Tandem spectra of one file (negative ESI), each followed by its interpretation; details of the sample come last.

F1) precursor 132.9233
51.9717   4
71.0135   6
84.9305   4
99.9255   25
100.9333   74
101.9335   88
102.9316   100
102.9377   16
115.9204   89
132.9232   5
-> Likely inorganic or metal-containing ion. tR 670 s. Collision energy 35.

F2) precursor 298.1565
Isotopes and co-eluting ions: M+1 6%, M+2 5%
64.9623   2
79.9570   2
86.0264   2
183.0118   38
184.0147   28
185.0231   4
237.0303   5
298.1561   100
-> Composition C16H25O3S-; not identified further. What was isolated is the M+1 isotope of that ion. tR 670 s. Collision energy 35.

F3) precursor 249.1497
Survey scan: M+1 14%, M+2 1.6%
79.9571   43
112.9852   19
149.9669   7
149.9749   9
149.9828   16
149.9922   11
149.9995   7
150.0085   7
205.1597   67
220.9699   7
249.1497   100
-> Losses from the precursor: CO2 to 205.1597. C15H21O3-; most likely C15H22O3 as [M-H]-. No structure assigned. tR 670 s. Collision energy 35.

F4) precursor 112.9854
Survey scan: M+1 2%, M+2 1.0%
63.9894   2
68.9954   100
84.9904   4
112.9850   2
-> Losses from the precursor: CO2 to 68.9954. [M-H]- of C2HF3O2; best candidate, uncertain: Trifluoroacetic acid, O=C(O)C(F)(F)F. tR 671 s. Collision energy 35.
Possible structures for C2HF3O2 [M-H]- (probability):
  Trifluoroacetic acid, O=C(O)C(F)(F)F (60%)
  something else (40%)

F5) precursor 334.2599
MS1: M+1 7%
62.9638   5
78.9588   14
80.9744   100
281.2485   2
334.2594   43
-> C18H38O3P-; most likely C18H39O3P as [M-H]-. No structure assigned. What was isolated is the M+1 isotope of that ion. tR 672 s. Collision energy 35.

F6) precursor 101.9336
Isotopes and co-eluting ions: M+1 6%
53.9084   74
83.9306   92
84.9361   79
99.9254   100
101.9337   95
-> Likely inorganic or metal-containing ion. tR 672 s. Collision energy 35.

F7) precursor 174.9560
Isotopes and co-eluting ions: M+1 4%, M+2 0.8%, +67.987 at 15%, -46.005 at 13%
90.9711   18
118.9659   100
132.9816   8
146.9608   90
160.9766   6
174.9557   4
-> Reads as calcium adduct ion (CaC3H3O6-). tR 673 s. Collision energy 35.

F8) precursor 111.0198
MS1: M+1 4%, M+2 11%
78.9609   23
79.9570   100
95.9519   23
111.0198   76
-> Likely inorganic or metal-containing ion. tR 674 s. Collision energy 35.

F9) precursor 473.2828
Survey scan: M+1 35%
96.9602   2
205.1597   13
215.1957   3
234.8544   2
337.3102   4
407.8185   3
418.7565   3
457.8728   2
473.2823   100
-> Tentative composition C28H42O4P-. A better scan would help confirm this. tR 674 s. Collision energy 35.

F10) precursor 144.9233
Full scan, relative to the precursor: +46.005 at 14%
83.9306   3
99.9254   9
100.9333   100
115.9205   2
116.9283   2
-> Likely inorganic or metal-containing ion. tR 674 s. Collision energy 35.

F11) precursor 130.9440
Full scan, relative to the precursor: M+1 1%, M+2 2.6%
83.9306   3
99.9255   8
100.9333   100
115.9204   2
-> Likely inorganic or metal-containing ion. tR 674 s. Collision energy 35.

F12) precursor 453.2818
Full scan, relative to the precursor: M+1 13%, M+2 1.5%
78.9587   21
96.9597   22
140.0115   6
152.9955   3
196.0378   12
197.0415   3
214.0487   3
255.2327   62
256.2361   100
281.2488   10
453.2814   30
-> Composition C21H43NO7P-; not identified further. What was isolated is the M+1 isotope of that ion. tR 675 s. Collision energy 35.

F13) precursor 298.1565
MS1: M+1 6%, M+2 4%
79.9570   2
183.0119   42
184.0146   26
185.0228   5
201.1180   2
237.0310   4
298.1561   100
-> C16H25O3S-; most likely C16H26O3S as [M-H]-. No structure assigned. Likely class: Benzene and substituted derivatives. What was isolated is the M+1 isotope of that ion. tR 675 s. Collision energy 35.

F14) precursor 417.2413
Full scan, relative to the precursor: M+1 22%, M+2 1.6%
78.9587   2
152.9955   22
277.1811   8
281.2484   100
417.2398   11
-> Tentative composition C21H38O6P-. Likely class: Glycerophospholipids. tR 675 s. Collision energy 35.

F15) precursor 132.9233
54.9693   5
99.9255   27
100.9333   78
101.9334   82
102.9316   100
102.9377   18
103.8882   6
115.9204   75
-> Likely inorganic or metal-containing ion. tR 675 s. Collision energy 35.

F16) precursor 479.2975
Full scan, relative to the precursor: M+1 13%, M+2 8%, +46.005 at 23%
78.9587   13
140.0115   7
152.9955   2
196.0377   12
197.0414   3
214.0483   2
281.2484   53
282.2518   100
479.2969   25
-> Composition C23H45NO7P-; not identified further. What was isolated is the M+1 isotope of that ion. tR 676 s. Collision energy 35.

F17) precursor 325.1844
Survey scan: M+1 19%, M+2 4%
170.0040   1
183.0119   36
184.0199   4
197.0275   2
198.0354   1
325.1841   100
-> Fragment formulas: 197.0275 C9H9O3S-, 183.0119 C8H7O3S-. [M-H]- of C18H30O3S; a weak lead is 4-dodecan-6-ylbenzenesulfonic acid, CCCCCCC(CCCCC)c1ccc(S(=O)(=O)O)cc1 or something close to it. Likely class: Benzene and substituted derivatives. tR 676 s. Collision energy 35.
Possible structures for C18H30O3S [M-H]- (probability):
  4-dodecan-3-ylbenzenesulfonic acid, CCCCCCCCCC(CC)c1ccc(S(=O)(=O)O)cc1 (30%)
  4-dodecan-2-ylbenzenesulfonic acid, CCCCCCCCCCC(C)c1ccc(S(=O)(=O)O)cc1 (9%)
  4-dodecan-6-ylbenzenesulfonic acid, CCCCCCC(CCCCC)c1ccc(S(=O)(=O)O)cc1 (3%)
  4-(4,6,8-trimethylnonan-3-yl)benzenesulfonic acid, CCC(c1ccc(S(=O)(=O)O)cc1)C(C)CC(C)CC(C)C (3%)
  something else (55%)

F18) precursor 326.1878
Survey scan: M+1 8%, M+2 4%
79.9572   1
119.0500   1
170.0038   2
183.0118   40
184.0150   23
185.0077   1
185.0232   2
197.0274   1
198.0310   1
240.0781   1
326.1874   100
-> [M-H]- of C18H30O3S; a weak lead is 4-dodecan-6-ylbenzenesulfonic acid, CCCCCCC(CCCCC)c1ccc(S(=O)(=O)O)cc1 or something close to it. Likely class: Benzene and substituted derivatives. What was isolated is the M+1 isotope of that ion. tR 677 s. Collision energy 35.

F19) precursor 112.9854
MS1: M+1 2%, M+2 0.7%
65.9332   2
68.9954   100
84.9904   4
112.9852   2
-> Losses from the precursor: CO2 to 68.9954. C2F3O2-; most likely C2HF3O2 as [M-H]-. No structure assigned. Likely class: Carboxylic acids and derivatives. A better scan would help confirm this. tR 677 s. Collision energy 35.
Possible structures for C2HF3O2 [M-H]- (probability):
  Trifluoroacetic acid, O=C(O)C(F)(F)F (45%)
  2,2-difluoro-2-hydroxyacetyl fluoride, O=C(F)C(O)(F)F (18%)
  fluoro 2,2-difluoroacetate, O=C(OF)C(F)F (3%)
  something else (34%)

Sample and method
Organism: Homo sapiens
Instrument: Thermo Fusion Tribrid Orbitrap
Preparation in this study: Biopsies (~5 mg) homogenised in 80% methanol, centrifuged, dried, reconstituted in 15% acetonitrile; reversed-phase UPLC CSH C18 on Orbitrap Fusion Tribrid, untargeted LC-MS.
This injection: treatment: after FMT-AID; material: colon biopsy; clinical group: ulcerative colitis; chromatography: Reversed phase; ACQUITY UPLC CSH C18 (100 x 1 mm, 1.7 um); sample source: Biopsy
Dataset: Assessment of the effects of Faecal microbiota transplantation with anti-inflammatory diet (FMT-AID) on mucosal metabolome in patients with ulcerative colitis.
